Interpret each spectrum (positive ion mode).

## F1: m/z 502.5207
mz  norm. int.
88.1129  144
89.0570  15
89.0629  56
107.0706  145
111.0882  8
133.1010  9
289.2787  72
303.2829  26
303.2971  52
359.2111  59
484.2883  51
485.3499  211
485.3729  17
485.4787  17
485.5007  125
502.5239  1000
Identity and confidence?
Fragments with one fitting formula: 107.0706 C4H11O3+, 88.1129 C5H14N+. tR 8.4 min.

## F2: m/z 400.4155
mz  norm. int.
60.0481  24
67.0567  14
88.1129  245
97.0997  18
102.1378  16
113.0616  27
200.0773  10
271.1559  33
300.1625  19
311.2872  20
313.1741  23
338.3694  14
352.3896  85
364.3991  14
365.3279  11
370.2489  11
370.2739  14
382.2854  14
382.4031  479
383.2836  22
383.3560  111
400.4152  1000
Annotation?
C25H54NO2+; most likely C25H53NO2 as [M+H]+. No structure assigned. tR 5.5 min.
Peak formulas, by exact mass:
m/z 400.4152 C25H54NO2+ (precursor)
m/z 382.4031 C25H52NO+
m/z 88.1129 C5H14N+

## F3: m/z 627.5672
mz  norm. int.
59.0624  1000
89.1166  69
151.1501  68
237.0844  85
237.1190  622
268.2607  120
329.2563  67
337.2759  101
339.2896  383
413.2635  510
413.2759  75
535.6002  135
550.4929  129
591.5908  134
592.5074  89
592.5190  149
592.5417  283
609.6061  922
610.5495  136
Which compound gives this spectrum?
Best ion formula, uncertain: C37H75N2O5+. Another ion of the same compound would help confirm this. tR 7.9 min.

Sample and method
Species: Rattus norvegicus
Sex: Female
Time: 106 week of age
Material: plasma
Treatment: untrained control
Method: RP LC-QTOF
Strain: low responder to training (LRT)
Project: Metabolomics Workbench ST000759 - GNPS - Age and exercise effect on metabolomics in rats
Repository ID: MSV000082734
